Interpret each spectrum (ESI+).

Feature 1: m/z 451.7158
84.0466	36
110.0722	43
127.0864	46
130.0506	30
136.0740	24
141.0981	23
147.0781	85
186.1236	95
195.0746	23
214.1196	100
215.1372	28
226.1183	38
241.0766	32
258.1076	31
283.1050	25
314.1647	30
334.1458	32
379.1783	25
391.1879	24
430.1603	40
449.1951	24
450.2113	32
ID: By mass alone: 130.0506 C5H8NO3+. No confident formula. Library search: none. Eluted at 135 s.

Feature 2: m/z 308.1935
84.0440	23	C4H6NO+
86.0972	74	C5H12N+
102.0550	17	C4H8NO2+
110.0731	10
116.0724	18
130.0497	18	C5H8NO3+
130.0871	13	C6H12NO2+
136.0788	13
138.0926	14
173.1278	15	C8H17N2O2+
174.8587	11
175.1198	100
183.1118	80	C9H15N2O2+
188.0687	12
194.1424	53	C11H18N2O+•
201.1212	12
211.1012	20
257.1600	10
258.1787	15
274.1865	49
275.1885	12
306.1431	22
ID: Tentative composition C16H26N3O3+. Confidence 0.74. Eluted at 133 s.

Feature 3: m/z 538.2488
120.0810	26	C8H10N+
136.0755	18	C8H10NO+
173.0727	12
188.1452	13
203.1005	23
204.1115	14
213.1236	13	C10H17N2O3+
229.1175	32	C10H17N2O4+
247.1084	28	C13H15N2O3+
249.2336	11	C16H29N2+
264.1301	22	C8H18N5O5+
275.0973	13	C9H15N4O6+
279.1250	11	C16H15N4O+
336.1578	12	C21H22NO3+
420.1396	12	C19H22N3O8+
421.1619	12	C20H25N2O8+
520.2400	13	C24H34N5O8+ loss of H2O
535.3256	12
536.1974	22
536.2686	22
536.3038	21
538.2466	100	C24H36N5O9+ (precursor)
ID: Likely formula C24H35N5O9 ([M+H]+, ion C24H36N5O9+). A better scan would help confirm this. Confidence 0.84. Eluted at 141 s.

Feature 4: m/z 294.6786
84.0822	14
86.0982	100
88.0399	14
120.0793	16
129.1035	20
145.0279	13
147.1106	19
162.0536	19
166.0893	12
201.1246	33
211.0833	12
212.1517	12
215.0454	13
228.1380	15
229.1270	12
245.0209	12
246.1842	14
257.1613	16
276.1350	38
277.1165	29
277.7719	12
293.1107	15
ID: By mass alone: 88.0399 C3H6NO2+. No confident formula. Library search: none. Eluted at 116 s.

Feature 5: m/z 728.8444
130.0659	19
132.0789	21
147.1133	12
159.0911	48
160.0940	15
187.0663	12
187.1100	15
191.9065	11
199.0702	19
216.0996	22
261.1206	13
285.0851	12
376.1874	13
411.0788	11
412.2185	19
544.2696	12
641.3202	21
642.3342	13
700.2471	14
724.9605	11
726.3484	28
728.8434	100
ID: By mass alone: 159.0911 C10H11N2+, 130.0659 C9H8N+. No confident formula. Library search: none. Eluted at 178 s.

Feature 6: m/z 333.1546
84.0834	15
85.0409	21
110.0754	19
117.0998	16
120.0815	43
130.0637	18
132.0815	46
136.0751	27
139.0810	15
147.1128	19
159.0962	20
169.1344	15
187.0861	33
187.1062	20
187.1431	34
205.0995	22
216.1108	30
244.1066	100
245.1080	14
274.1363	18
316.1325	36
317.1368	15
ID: Tentative composition C16H21N4O4+. Eluted at 135 s.

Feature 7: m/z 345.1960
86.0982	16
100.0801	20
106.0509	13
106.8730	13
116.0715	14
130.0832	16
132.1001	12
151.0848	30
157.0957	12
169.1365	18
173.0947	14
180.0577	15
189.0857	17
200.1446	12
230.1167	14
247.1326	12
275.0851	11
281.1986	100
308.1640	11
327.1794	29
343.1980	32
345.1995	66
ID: By mass alone: 116.0715 C5H10NO2+. No confident formula. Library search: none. Eluted at 114 s.

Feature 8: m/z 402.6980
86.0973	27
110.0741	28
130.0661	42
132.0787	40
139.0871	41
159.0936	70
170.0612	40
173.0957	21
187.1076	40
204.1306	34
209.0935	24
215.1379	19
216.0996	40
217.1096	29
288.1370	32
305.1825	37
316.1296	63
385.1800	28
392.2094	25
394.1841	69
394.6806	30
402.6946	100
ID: By mass alone: 139.0871 C7H11N2O+, 130.0661 C9H8N+, 86.0973 C5H12N+. No confident formula. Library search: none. Eluted at 128 s.

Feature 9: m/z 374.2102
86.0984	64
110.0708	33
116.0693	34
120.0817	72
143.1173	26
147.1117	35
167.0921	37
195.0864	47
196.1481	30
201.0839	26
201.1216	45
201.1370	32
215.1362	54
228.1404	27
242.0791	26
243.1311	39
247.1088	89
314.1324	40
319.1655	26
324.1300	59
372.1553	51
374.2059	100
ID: By mass alone: 147.1117 C6H15N2O2+, 120.0817 C8H10N+. No confident formula. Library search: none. Eluted at 156 s.

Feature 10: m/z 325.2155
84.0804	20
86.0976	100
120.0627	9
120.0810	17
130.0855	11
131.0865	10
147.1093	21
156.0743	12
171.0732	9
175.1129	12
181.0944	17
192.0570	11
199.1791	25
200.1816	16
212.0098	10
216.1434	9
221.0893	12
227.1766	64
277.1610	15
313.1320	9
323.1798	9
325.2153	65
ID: By mass alone: 131.0865 C10H11+, 120.0810 C8H10N+, 84.0804 C5H10N+. No confident formula. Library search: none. Eluted at 164 s.

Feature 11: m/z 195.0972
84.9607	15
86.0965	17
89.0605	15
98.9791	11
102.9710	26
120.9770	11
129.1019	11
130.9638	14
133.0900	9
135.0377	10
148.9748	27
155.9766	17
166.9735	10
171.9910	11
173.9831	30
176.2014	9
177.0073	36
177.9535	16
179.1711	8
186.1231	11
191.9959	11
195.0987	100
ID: By mass alone: 89.0605 C4H9O2+. No confident formula. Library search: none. Eluted at 81 s.

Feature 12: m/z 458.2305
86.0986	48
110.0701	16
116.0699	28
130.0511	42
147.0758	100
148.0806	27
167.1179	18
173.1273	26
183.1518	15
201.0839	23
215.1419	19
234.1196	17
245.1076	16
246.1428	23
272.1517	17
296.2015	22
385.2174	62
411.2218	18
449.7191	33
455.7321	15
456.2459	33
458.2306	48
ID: By mass alone: 147.0758 C5H11N2O3+, 116.0699 C5H10NO2+. No confident formula. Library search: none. Eluted at 125 s.

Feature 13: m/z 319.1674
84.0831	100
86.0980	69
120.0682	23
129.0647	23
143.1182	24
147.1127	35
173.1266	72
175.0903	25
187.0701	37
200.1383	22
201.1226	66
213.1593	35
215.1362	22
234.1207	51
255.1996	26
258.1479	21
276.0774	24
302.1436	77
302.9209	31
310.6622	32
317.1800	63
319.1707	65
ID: By mass alone: 143.1182 C7H15N2O+. No confident formula. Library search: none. Eluted at 107 s.

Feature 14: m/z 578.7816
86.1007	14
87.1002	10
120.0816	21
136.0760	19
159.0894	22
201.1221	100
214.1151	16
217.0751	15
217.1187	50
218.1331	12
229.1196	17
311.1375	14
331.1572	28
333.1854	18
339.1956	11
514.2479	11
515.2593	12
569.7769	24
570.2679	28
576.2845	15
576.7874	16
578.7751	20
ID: By mass alone: 136.0760 C8H10NO+, 120.0816 C8H10N+. No confident formula. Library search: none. Eluted at 191 s.

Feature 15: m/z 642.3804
129.0665	5	C5H9N2O2+
187.0848	4
187.1076	15	C8H15N2O3+
197.1270	8
199.1100	3	C12H13N3+•
200.1414	3
214.1539	9	C10H20N3O2+
224.1381	3
225.1252	7	C14H15N3+•
242.1481	16
300.1928	3
307.1771	6
325.1854	13
326.1688	8
343.1951	10
392.2732	3	C18H38N3O6+
438.2666	5
456.2842	21
457.2787	6
639.3167	3
640.3398	5
642.3819	100	C29H52N7O9+ (precursor)
ID: Likely formula C29H51N7O9 ([M+H]+, ion C29H52N7O9+). A better scan would help confirm this. Confidence 0.89. Eluted at 183 s.

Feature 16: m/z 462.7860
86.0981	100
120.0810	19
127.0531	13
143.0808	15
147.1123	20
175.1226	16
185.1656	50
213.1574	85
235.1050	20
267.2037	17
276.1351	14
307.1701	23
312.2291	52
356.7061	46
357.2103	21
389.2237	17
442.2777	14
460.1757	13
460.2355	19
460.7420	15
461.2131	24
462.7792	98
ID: By mass alone: 147.1123 C6H15N2O2+, 143.0808 C6H11N2O2+, 120.0810 C8H10N+. No confident formula. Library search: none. Eluted at 160 s.

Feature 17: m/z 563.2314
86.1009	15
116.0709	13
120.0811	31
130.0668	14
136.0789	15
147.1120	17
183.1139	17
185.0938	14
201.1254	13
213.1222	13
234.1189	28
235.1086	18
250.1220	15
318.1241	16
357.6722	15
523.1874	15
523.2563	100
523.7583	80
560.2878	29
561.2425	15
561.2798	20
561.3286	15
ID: By mass alone: 147.1120 C6H15N2O2+, 120.0811 C8H10N+, 116.0709 C5H10NO2+. No confident formula. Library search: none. Eluted at 145 s.

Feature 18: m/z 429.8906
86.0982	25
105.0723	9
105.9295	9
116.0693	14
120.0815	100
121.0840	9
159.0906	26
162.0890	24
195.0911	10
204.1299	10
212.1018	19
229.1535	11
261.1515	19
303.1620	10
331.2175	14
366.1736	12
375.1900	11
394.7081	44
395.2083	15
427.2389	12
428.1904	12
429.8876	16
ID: By mass alone: 120.0815 C8H10N+. No confident formula. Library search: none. Eluted at 187 s.

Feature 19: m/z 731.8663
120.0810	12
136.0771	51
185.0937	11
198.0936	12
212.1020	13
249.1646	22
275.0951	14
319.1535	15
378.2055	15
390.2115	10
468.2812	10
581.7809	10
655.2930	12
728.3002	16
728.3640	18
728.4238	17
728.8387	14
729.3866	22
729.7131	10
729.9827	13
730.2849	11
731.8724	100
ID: By mass alone: 120.0810 C8H10N+. No confident formula. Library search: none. Eluted at 194 s.

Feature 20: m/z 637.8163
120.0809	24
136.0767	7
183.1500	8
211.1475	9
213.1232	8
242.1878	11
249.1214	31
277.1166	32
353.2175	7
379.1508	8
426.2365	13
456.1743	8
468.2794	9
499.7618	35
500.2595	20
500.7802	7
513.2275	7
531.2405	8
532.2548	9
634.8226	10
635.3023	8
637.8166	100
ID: By mass alone: 136.0767 C8H10NO+, 120.0809 C8H10N+. No confident formula. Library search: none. Eluted at 160 s.

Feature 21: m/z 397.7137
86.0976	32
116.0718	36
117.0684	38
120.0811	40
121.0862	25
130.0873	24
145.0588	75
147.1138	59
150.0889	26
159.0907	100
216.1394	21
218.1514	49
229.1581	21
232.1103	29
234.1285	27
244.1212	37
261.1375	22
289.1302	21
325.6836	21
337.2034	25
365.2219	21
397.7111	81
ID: By mass alone: 121.0862 C5H13O3+, 120.0811 C8H10N+. No confident formula. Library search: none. Eluted at 178 s.

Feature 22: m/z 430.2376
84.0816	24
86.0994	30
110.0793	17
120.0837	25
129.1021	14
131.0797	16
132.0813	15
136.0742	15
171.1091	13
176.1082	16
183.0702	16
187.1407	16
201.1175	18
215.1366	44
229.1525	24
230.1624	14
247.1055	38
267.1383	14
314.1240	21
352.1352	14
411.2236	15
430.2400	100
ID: By mass alone: 132.0813 C9H10N+, 84.0816 C5H10N+. No confident formula. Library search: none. Eluted at 163 s.

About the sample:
Organism or sample type: Mus musculus
MS platform: maXis
Sample: method: reverse phase C18, ESI positive, maXis Impact HD; treatment: high-fat diet; material: feces; antibiotics: none; strain: C57Bl/6; health: Colon, NASH, obese; time: 11 months; extract: ethanol-water (9:1)
Title: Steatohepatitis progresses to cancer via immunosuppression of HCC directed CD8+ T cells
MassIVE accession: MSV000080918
